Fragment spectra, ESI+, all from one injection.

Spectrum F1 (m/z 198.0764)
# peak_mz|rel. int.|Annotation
86.0965|9|
96.0444|20|C5H6NO+ loss of C4H6O3
125.0028|4|
128.9510|12|
135.9456|4|
138.0552|100|C7H8NO2+ loss of C2H4O2
139.0586|7|
156.0656|54|C7H10NO3+ loss of C2H2O
157.0688|4|
158.9614|4|
198.0764|11|C9H12NO4+ (precursor)
Interpretation: Likely formula C9H11NO4 ([M+H]+, ion C9H12NO4+). Confidence 0.84. Retention 2.1 min.

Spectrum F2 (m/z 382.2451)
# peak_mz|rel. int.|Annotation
70.0654|4|C4H8N+
86.0965|15|C5H12N+
110.0714|100|C5H8N3+
111.0747|5|
138.0664|6|C6H8N3O+
178.1339|17|C10H16N3+
223.1553|47|C11H19N4O+ loss of C7H13NO3
224.1590|6|
251.1502|50|C12H19N4O2+ loss of C6H13NO2
252.1543|7|
382.2453|14|C18H32N5O4+ (precursor)
Interpretation: [M+H]+ of C18H31N5O4; a weak lead is CCC(C)C(NC(=O)C(NC(=O)C(N)Cc1cnc[nH]1)C(C)CC)C(=O)O or something close to it. Confidence 0.52. Retention 2.1 min.
Possible structures for C18H31N5O4 [M+H]+ (probability): CC(C)CC(NC(=O)C(CC(C)C)NC(=O)C(N)Cc1cnc[nH]1)C(=O)O, p=0.16; CCC(C)C(NC(=O)C(CC(C)C)NC(=O)C(N)Cc1cnc[nH]1)C(=O)O, p=0.08; CCC(C)C(NC(=O)C(NC(=O)C(N)Cc1cnc[nH]1)C(C)CC)C(=O)O, p=0.08; CCC(C)C(NC(=O)C(N)Cc1cnc[nH]1)C(=O)NC(CC(C)C)C(=O)O, p=0.06; other, p=0.62

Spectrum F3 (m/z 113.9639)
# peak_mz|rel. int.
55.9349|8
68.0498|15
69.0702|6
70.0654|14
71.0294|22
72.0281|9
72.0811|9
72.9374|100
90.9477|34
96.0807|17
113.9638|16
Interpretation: Probably not a sample metabolite as such: iron adduct ion, FeC2H4NO+. Confidence 0.97. Retention 2.1 min.

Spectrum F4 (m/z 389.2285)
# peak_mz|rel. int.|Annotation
57.0704|9|C4H9+
70.0654|19|C4H8N+
71.0858|12|C5H11+
72.0810|8|C4H10N+
81.0336|11|C5H5O+
86.0965|99|C5H12N+
116.0708|6|C5H10NO2+
128.1071|7|C7H14NO+
132.1022|7|C6H14NO2+
149.0235|100|C8H5O3+
159.0916|9|C10H11N2+
164.1071|38|C10H14NO+
186.1130|8|C9H16NO3+
194.1180|13|C11H16NO2+ loss of C7H17NO5
196.1336|28|C11H18NO2+ loss of C7H15NO5
210.1126|13|C11H16NO3+ loss of C7H17NO4
212.1278|18|C11H18NO3+ loss of C7H15NO4
230.1387|28|C11H20NO4+ loss of C7H13NO3
245.1859|18|C12H25N2O3+ loss of C6H8O4
277.1909|13|C16H25N2O2+ loss of C2H8O5
323.1966|67|C17H27N2O4+ loss of CH6O3
324.2004|16|
325.2136|7|
346.1372|7|
353.2071|13|C18H29N2O5+ loss of 2 H2O
354.2098|7|
371.2177|19|C18H31N2O6+ loss of H2O
389.2274|11|C18H33N2O7+ (precursor)
Interpretation: Ion formula probably C18H33N2O7+. Confidence 0.70. Retention 2.1 min.

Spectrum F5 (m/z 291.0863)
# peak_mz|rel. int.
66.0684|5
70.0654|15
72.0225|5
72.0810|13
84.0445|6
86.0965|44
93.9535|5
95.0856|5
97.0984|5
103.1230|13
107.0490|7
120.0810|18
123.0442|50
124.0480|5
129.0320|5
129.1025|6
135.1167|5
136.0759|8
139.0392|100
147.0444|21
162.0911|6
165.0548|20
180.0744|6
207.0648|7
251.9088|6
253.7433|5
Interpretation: Small ions: 139.0392 C7H7O3+, 136.0759 C8H10NO+, 129.1025 C6H13N2O+, 123.0442 C7H7O2+, 120.0810 C8H10N+, 107.0490 C7H7O+, 103.1230 C5H15N2+, 95.0856 C7H11+, 86.0965 C5H12N+, 84.0445 C4H6NO+, 72.0810 C4H10N+, 70.0654 C4H8N+. Possible markers: 120.0810 (phenylalanine immonium), 86.0965 (leucine or isoleucine immonium), 70.0654 (proline immonium). Retention 2.1 min.

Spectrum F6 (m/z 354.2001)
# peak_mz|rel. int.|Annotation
56.0499|3|C3H6N+
70.0654|8|C4H8N+
72.0810|7|C4H10N+
77.8953|2|
84.0809|5|C5H10N+
86.0965|5|C5H12N+
91.8909|3|
96.0420|3|C3H7NNaO+
104.0529|2|
110.0715|2|C5H8N3+
120.0809|4|C8H10N+
142.0475|4|C4H9NNaO3+
143.1179|2|C7H15N2O+
144.8739|2|
151.0390|2|C8H7O3+
152.0322|3|C5H7NNaO3+
154.0839|4|C6H13NNaO2+
156.0768|3|C6H10N3O2+ loss of C9H19NaO3
197.0898|11|C7H14N2NaO3+ loss of C8H15NO2
211.1059|15|C8H16N2NaO3+ loss of C7H13NO2
241.1160|13|C9H18N2NaO4+ loss of C6H11NO
255.1313|23|C10H20N2NaO4+ loss of C5H9NO
308.1964|3|
310.1571|4|
310.1733|25|C13H25N3NaO4+ loss of C2H4O
311.1757|3|
331.9152|2|
354.2000|100|C15H29N3NaO5+ (precursor)
Interpretation: Likely formula C15H29N3O5 ([M+Na]+, ion C15H29N3NaO5+). This scan alone may not settle the call. Confidence 0.92. Retention 2.1 min.

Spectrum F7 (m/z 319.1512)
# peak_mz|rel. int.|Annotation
60.0448|7|C2H6NO+
70.0654|4|C4H8N+
72.0810|19|C4H10N+
86.0965|19|C5H12N+
87.0553|10|C3H7N2O+
114.0915|10|C6H12NO+
132.1022|5|C6H14NO2+ loss of C8H5N5O
143.1180|4|C7H15N2O+ loss of C7H4N4O2
159.1129|100|C7H15N2O2+ loss of C7H4N4O
160.1160|11|
173.1286|13|
187.1080|24|C8H15N2O3+ loss of C6H4N4
188.0711|6|C11H10NO2+ loss of C3H9N5O
259.1190|5|C13H15N4O2+ loss of CH4N2O
277.1294|24|C13H17N4O3+ loss of CH2N2
302.1249|12|C14H16N5O3+ loss of NH3
319.1512|18|C14H19N6O3+ (precursor)
Interpretation: Ion formula probably C14H19N6O3+. This scan alone may not settle the call. Confidence 0.75. Retention 2.1 min.

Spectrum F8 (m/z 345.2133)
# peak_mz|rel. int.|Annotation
72.0810|17|C4H10N+
86.0965|100|C5H12N+
87.0554|5|C3H7N2O+
87.0998|5|
118.0864|6|C5H12NO2+
141.1024|11|C7H13N2O+
152.0709|5|C8H10NO2+ loss of C7H19N3O3
155.1179|9|C8H15N2O+ loss of C7H14N2O4
173.0922|4|C7H13N2O3+ loss of C8H16N2O2
183.1131|18|C9H15N2O2+ loss of C6H14N2O3
186.1240|17|C8H16N3O2+ loss of C7H13NO3
198.0764|7|C9H12NO4+ loss of C6H17N3O
200.1397|43|C9H18N3O2+ loss of C6H11NO3
201.1237|31|C9H17N2O3+ loss of C6H12N2O2
201.1433|4|
211.1080|5|C10H15N2O3+ loss of C5H14N2O2
214.1188|4|C9H16N3O3+ loss of C6H13NO2
215.1026|9|C9H15N2O4+ loss of C6H14N2O
228.1343|25|C10H18N3O3+ loss of C5H11NO2
229.1183|5|C10H17N2O4+ loss of C5H12N2O
232.1291|12|C9H18N3O4+ loss of C6H11NO
Interpretation: [M+H]+ of C15H28N4O5; a weak lead is Ile-Asn-Val, CCC(C)C(N)C(=O)NC(CC(N)=O)C(=O)NC(C(=O)O)C(C)C or something close to it. Confidence 0.52. Retention 2.1 min.
Possible structures for C15H28N4O5 [M+H]+ (probability): Ile-Asn-Val, CCC(C)C(N)C(=O)NC(CC(N)=O)C(=O)NC(C(=O)O)C(C)C, p=0.38; Leu-Asn-Val, CC(C)CC(N)C(=O)NC(CC(N)=O)C(=O)NC(C(=O)O)C(C)C, p=0.07; other, p=0.55

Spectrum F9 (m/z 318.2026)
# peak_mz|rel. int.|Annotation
60.0448|7|C2H6NO+
72.0810|12|C4H10N+
86.0965|28|C5H12N+
87.0553|12|C3H7N2O+
118.0863|4|C5H12NO2+
159.1128|44|C7H15N2O2+ loss of C7H13NO3
173.1287|100|C8H17N2O2+ loss of C6H11NO3
174.1319|9|
187.1079|10|C8H15N2O3+ loss of C6H13NO2
201.1237|23|C9H17N2O3+ loss of C5H11NO2
277.1292|7|
Interpretation: [M+H]+ of C14H27N3O5; a weak lead is Ser-Val-Leu, CC(C)CC(NC(=O)C(NC(=O)C(N)CO)C(C)C)C(=O)O or something close to it. Confidence 0.52. Retention 2.1 min.
Possible structures for C14H27N3O5 [M+H]+ (probability): Ser-Val-Ile, CCC(C)C(NC(=O)C(NC(=O)C(N)CO)C(C)C)C(=O)O, p=0.20; Ser-Val-Leu, CC(C)CC(NC(=O)C(NC(=O)C(N)CO)C(C)C)C(=O)O, p=0.15; Ser-Leu-Val, CC(C)CC(NC(=O)C(N)CO)C(=O)NC(C(=O)O)C(C)C, p=0.07; other, p=0.58

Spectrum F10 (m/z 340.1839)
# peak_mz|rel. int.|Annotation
63.9897|4|
70.0654|30|C4H8N+
72.0810|10|C4H10N+
84.0809|9|C5H10N+
86.0964|17|C5H12N+
104.8660|5|
110.0714|16|C5H8N3+
116.0707|8|C5H10NO2+
120.0810|9|C8H10N+
128.0319|8|C3H7NNaO3+
129.1026|6|C6H13N2O+
130.0863|6|C6H12NO2+
134.9504|6|
148.1131|6|C10H14N+ loss of C4H13N2NaO5
156.0770|7|C6H10N3O2+ loss of C8H17NaO3
187.1080|6|C8H15N2O3+ loss of C6H12NNaO2
241.1158|42|C9H18N2NaO4+ loss of C5H9NO
246.2935|6|
299.0999|5|
340.1844|100|C14H27N3NaO5+ (precursor)
Interpretation: Likely formula C14H27N3O5 ([M+Na]+, ion C14H27N3NaO5+). This scan alone may not settle the call. Confidence 0.91. Retention 2.2 min.

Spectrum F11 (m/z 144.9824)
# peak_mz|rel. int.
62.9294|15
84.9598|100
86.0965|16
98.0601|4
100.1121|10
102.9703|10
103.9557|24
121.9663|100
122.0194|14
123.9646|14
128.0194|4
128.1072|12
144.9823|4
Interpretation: Likely inorganic or metal-containing ion. Confidence 0.80. Retention 2.2 min.

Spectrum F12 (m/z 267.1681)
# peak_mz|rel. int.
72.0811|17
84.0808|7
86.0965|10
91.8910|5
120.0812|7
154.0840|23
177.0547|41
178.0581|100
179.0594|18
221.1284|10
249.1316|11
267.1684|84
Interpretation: Composition C12H24N2NaO3+; not identified further. This scan alone may not settle the call. Retention 2.2 min.

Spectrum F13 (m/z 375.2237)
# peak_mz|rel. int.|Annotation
70.0654|16|C4H8N+
72.0811|25|C4H10N+
84.0809|8|C5H10N+
86.0965|100|C5H12N+
87.0999|7|
116.0706|9|C5H10NO2+
120.0809|46|C8H10N+
130.0865|4|C6H12NO2+
166.0865|15|C9H12NO2+
170.0600|4|C11H8NO+
183.1138|5|C9H15N2O2+ loss of C7H16N2O4
185.0920|7|C8H13N2O3+ loss of C8H18N2O3
195.0405|46|C8H7N2O4+ loss of C8H24N2O2
200.1395|13|C9H18N3O2+ loss of C7H13NO4
212.0669|27|
231.1704|9|C11H23N2O3+ loss of C5H8N2O3
240.1344|15|C11H18N3O3+ loss of C5H13NO3
331.1406|6|
Interpretation: Ion formula probably C16H31N4O6+. Another ion of the same compound would help confirm this. Confidence 0.73. Retention 2.2 min.

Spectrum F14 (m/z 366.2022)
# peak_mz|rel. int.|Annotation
70.0654|31|C4H8N+
72.0811|13|C4H10N+
83.0493|9|C5H7O+
84.0445|7|C4H6NO+
84.0809|10|C5H10N+
86.0965|100|C5H12N+
90.9766|5|
109.0286|7|C6H5O2+
110.0714|7|C5H8N3+
116.0708|6|C5H10NO2+
120.0809|31|C8H10N+
121.0764|6|C7H9N2+
121.0843|5|
130.0501|9|C5H8NO3+
136.0762|9|C8H10NO+
147.0764|5|C5H11N2O3+
155.0431|5|
157.1336|93|C8H17N2O+
158.1367|5|
165.0547|6|C9H9O3+
182.0821|8|C9H12NO3+ loss of C9H16N2O2
185.1285|21|C9H17N2O2+ loss of C9H11NO3
187.1446|7|C9H19N2O2+ loss of C9H9NO3
221.1282|9|C12H17N2O2+ loss of C6H11NO3
233.1645|16|C14H21N2O+ loss of C4H7NO4
254.1113|8|
268.1263|12|
366.2023|5|C18H28N3O5+ (precursor)
Interpretation: [M+H]+ of C18H27N3O5; a weak lead is Ala-Ile-Tyr, CCC(C)C(NC(=O)C(C)N)C(=O)NC(Cc1ccc(O)cc1)C(=O)O or something close to it. Confidence 0.52. Retention 2.2 min.
Possible structures for C18H27N3O5 [M+H]+ (probability): Ile-Ala-Tyr, CCC(C)C(N)C(=O)NC(C)C(=O)NC(Cc1ccc(O)cc1)C(=O)O, p=0.17; Ala-Ile-Tyr, CCC(C)C(NC(=O)C(C)N)C(=O)NC(Cc1ccc(O)cc1)C(=O)O, p=0.10; Leu-Ala-Tyr, CC(C)CC(N)C(=O)NC(C)C(=O)NC(Cc1ccc(O)cc1)C(=O)O, p=0.06; other, p=0.67

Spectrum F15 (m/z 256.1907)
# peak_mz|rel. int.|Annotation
57.9833|3|
69.0701|4|C5H9+ loss of C9H17NO3
72.0809|7|C4H10N+ loss of C10H16O3
75.9026|3|
84.0446|6|C4H6NO+ loss of C10H20O2
84.0809|18|C5H10N+ loss of C9H16O3
84.9599|6|
86.0964|25|C5H12N+ loss of C9H14O3
89.0597|20|
104.9473|4|
130.0863|5|C6H12NO2+ loss of C8H14O
133.0862|9|
137.0838|5|C8H11NO+•
146.1180|9|C7H16NO2+ loss of C7H10O
150.0914|5|
154.1229|4|C9H16NO+ loss of C5H10O2
158.9279|9|
192.1023|6|
197.1287|17|
216.9507|7|
221.1291|4|
232.9281|12|
238.1801|14|C14H24NO2+ loss of H2O
239.1491|16|
256.1907|100|C14H26NO3+ (precursor)
Interpretation: Ion formula probably C14H26NO3+. Confidence 0.77. Retention 2.2 min.

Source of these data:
Sample origin: Homo sapiens
Instrument: Q Exactive
Study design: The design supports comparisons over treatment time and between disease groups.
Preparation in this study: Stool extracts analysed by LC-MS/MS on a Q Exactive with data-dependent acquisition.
Clinical group: inflammatory bowel disease
Material: feces
Time: week 0
Project: Untargeted Metabolomics Samples UCSD
Repository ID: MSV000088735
